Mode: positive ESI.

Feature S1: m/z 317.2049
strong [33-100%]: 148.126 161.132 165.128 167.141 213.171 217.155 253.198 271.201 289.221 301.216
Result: Mass differences fit CH2O2 to 271.201. Retention time: 299 s.

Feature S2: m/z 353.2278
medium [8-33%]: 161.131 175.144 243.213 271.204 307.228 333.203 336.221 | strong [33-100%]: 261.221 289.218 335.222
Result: The ion is C20H33O5+. A better scan would help confirm this. Retention time: 276 s.
Assigned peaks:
m/z 161.131 C12H17+ loss of C8H16O5
m/z 243.213 C18H27+ loss of C2H6O5
m/z 261.221 C18H29O+ loss of C2H4O4
m/z 271.204 C19H27O+ loss of CH6O4
m/z 289.218 C19H29O2+ loss of CH2O2 + H2O
m/z 307.228 C19H31O3+ loss of CH2O2
m/z 335.222 C20H31O4+ loss of H2O

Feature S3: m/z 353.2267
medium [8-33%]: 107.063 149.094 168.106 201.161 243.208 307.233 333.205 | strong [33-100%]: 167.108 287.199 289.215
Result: Ion formula probably C20H31O5+. The selected precursor is its M+2 isotope peak. Retention time: 301 s.

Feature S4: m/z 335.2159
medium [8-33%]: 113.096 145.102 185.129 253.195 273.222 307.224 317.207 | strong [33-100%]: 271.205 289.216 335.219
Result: Mass differences fit H2O to 317.207. Retention time: 292 s.

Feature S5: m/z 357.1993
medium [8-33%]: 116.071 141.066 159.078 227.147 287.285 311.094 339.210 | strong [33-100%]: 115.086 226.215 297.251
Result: Ion formula probably C20H30NaO4+. This ion alone may not settle the call. Much of the strong signal is not assigned to this ion. Retention time: 284 s.

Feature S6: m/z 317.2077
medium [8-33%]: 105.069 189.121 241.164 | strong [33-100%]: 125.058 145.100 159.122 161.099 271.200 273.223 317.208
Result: Ion formula probably C20H29O3+. A better scan would help confirm this. Retention time: 280 s.

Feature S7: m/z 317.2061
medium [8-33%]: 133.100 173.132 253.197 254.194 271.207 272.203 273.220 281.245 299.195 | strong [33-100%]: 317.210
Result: Ion formula probably C15H29N2O5+. This spectrum alone may not be enough to confirm it. Retention time: 271 s.
Assigned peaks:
m/z 133.100 C10H13+ loss of C5H16N2O5
m/z 173.132 C13H17+ loss of C2H12N2O5
m/z 273.220 C14H29N2O3+ loss of CO2
m/z 299.195 C15H27N2O4+ loss of H2O
m/z 317.210 C15H29N2O5+ precursor

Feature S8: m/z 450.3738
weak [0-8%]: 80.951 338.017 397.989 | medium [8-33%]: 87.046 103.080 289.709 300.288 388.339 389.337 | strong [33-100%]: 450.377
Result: Small ions: 87.046 C4H7O2+. Retention time: 292 s.

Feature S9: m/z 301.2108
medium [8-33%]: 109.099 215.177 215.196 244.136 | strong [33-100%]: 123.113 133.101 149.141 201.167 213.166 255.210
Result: Small ions: 149.141 C5H17N4O+. Retention time: 316 s.

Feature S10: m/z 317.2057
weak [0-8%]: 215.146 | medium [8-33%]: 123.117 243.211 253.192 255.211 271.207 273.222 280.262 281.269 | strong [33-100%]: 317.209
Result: Ion formula probably C15H29N2O5+. This spectrum alone may not be enough to confirm it. Retention time: 291 s.

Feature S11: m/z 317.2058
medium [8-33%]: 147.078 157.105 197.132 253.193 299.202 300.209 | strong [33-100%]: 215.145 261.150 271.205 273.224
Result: Ion formula probably C18H30NaO3+. This spectrum alone may not be enough to confirm it. Retention time: 277 s.
Assigned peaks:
m/z 147.078 C8H12NaO+ loss of C10H18O2
m/z 215.145 C15H19O+ loss of C3H11NaO2
m/z 271.205 C17H28NaO+ loss of CH2O2

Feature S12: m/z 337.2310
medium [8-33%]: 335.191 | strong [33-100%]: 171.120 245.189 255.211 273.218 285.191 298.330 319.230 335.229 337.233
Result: No annotation. Retention time: 308 s.

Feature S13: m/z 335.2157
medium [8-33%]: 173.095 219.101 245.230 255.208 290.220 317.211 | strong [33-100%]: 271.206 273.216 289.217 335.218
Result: Ion formula probably C20H29O4+. The selected precursor is its M+2 isotope peak. Retention time: 282 s.

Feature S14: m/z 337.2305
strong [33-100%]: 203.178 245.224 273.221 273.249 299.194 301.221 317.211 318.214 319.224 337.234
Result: Ion formula probably C20H31O4+. The selected precursor is its M+2 isotope peak. Retention time: 307 s.

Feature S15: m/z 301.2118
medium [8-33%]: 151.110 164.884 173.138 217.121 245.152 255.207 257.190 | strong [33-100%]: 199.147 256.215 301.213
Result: Possibly a dimer of the ion at 151.110. Mass differences fit CH2O2 to 255.207. Candidate ion formulas, none certain: C15H29N2O4+ (score 0.47, explains 50%). Retention time: 310 s.

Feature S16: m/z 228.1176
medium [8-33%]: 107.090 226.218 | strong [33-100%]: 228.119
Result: The ion is C9H19NNaO4+. This ion alone may not settle the call. Retention time: 271 s.

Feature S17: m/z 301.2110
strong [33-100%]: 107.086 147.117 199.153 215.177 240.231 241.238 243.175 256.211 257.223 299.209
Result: Mass differences fit CO2 to 257.223. Small ions: 147.117 C11H15+. Retention time: 299 s.

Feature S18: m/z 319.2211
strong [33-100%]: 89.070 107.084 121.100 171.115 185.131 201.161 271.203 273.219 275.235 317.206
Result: Ion formula probably C20H29O3+. The selected precursor is its M+2 isotope peak. Retention time: 318 s.

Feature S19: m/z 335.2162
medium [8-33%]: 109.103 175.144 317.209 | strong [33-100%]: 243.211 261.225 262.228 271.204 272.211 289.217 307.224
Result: Mass differences fit CO to 307.224. Retention time: 270 s.

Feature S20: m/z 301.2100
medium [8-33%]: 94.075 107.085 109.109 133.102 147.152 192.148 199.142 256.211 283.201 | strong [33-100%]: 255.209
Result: Ion formula probably C20H27O2+. The selected precursor is its M+2 isotope peak. Retention time: 314 s.

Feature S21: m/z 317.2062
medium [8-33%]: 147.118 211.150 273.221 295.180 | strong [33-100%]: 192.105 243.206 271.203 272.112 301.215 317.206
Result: Ion formula probably C15H29N2O5+. This spectrum alone may not be enough to confirm it. Retention time: 279 s.

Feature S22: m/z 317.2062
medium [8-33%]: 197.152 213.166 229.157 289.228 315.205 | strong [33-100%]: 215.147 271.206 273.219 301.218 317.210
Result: Not annotated. Retention time: 298 s.

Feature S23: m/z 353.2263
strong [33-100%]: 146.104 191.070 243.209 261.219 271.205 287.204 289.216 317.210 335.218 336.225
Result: Ion formula probably C20H31O5+. The selected precursor is its M+2 isotope peak. Retention time: 269 s.

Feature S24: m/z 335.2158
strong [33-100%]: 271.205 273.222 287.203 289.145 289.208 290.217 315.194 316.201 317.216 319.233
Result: Ion formula probably C20H29O4+. The selected precursor is its M+2 isotope peak. Retention time: 319 s.

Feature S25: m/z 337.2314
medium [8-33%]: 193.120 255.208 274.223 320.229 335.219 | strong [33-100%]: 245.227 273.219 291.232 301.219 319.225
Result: Unassigned. Retention time: 290 s.

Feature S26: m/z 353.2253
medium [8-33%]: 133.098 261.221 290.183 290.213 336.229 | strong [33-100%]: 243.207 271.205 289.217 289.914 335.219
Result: Ion formula probably C20H31O5+. The selected precursor is its M+2 isotope peak. Retention time: 272 s.

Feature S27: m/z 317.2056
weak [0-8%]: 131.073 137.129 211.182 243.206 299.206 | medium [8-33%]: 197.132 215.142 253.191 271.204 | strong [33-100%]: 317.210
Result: Ion formula probably C18H30NaO3+. This spectrum alone may not be enough to confirm it. Retention time: 295 s.
Assigned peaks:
m/z 271.204 C17H28NaO+ loss of CH2O2
m/z 317.210 C18H30NaO3+ precursor

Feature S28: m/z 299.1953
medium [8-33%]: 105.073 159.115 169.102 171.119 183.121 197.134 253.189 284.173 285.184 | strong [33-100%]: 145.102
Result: Candidate ion formulas, none certain: C15H27N2O4+ (score 0.77, explains 58%). The first would be C15H26N2O4 as [M+H]+. Under C15H27N2O4+: fragment formulas: 253.189 C14H25N2O2+, 171.119 C13H15+, 169.102 C13H13+, 159.115 C12H15+, 145.102 C11H13+. Retention time: 296 s.

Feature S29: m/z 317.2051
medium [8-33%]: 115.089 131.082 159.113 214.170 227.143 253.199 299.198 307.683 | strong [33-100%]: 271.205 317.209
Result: Ion formula probably C15H29N2O5+. A better scan would help confirm this. Retention time: 306 s.

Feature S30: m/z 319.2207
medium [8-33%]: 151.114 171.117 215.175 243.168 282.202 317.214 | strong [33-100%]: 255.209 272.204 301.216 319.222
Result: Ion formula probably C15H31N2O5+. This spectrum alone may not be enough to confirm it. Retention time: 315 s.

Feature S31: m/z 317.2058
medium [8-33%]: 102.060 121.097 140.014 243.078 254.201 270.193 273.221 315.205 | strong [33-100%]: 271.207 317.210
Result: Ion formula probably C15H29N2O5+. This spectrum alone may not be enough to confirm it. Retention time: 283 s.

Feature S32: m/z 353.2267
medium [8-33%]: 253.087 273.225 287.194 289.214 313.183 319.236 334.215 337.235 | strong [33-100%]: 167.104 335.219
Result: Ion formula probably C20H31O5+. The selected precursor is its M+2 isotope peak. Retention time: 313 s.

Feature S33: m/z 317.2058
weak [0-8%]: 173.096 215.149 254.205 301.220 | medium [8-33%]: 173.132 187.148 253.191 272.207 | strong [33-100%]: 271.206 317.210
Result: Ion formula probably C18H30NaO3+. This spectrum alone may not be enough to confirm it. Retention time: 296 s.

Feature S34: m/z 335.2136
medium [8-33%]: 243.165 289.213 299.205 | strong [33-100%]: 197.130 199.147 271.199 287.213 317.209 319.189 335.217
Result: Ion formula probably C20H29O4+. The selected precursor is its M+2 isotope peak. Retention time: 269 s.

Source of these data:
Organism or sample type: Homo sapiens
Mass spectrometer: maXis
Preparation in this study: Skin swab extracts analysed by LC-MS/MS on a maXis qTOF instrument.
Sample: material: skin swab extract
Data set: skin swabs
Repository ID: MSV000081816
